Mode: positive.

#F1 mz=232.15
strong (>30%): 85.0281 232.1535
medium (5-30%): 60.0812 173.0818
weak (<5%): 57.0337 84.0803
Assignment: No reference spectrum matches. Formula: undetermined. Small ions: 60.0812 C3H10N+. Elutes at 7.5 min.

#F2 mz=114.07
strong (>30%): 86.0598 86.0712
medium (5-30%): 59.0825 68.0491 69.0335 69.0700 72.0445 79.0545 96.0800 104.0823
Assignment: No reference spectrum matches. Formula: undetermined. Elutes at 7.5 min.

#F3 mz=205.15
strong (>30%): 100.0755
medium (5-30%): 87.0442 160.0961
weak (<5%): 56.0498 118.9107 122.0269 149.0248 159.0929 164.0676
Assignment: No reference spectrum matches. Formula: undetermined. Elutes at 7.5 min.

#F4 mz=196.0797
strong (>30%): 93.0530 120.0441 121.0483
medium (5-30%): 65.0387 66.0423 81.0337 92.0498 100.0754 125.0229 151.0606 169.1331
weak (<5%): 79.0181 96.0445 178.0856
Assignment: Ion formula C9H11N2O3+; adduct and structure open. What was isolated is the M+1 isotope of that ion. Elutes at 7.5 min.

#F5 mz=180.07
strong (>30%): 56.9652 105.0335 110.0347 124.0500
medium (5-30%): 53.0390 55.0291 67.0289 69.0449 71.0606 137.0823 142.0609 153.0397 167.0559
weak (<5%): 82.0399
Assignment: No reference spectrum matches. Formula: undetermined. Elutes at 7.5 min.

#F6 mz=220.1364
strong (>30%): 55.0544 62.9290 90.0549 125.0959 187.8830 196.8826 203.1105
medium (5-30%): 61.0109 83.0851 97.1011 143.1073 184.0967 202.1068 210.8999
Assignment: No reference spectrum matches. Formula: undetermined. Small ions: 97.1011 C7H13+, 90.0549 C3H8NO2+, 83.0851 C6H11+, 55.0544 C4H7+. Elutes at 7.5 min.

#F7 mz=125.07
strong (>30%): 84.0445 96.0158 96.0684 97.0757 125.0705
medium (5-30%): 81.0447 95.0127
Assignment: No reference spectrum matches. Formula: undetermined. Small ions: 97.0757 C5H9N2+, 84.0445 C4H6NO+, 81.0447 C4H5N2+. Commonly read as 84.0445 (glutamate or glutamine fragment), though other structures fit. Elutes at 7.5 min.

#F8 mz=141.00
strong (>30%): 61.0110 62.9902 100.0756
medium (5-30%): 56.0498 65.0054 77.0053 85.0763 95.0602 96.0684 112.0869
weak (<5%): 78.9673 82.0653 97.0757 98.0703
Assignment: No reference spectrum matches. Formula: undetermined. Elutes at 7.5 min.

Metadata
Sample origin: Homo sapiens
Mass spectrometer: Q Exactive
Smoking: NonSmoker
Extract: chloroform/methanol/water (1:3:1)
Clinical group: resistant hypertension patients
Material: urine
Method: pHILIC, Q Exactive, positive mode MS/MS
Title: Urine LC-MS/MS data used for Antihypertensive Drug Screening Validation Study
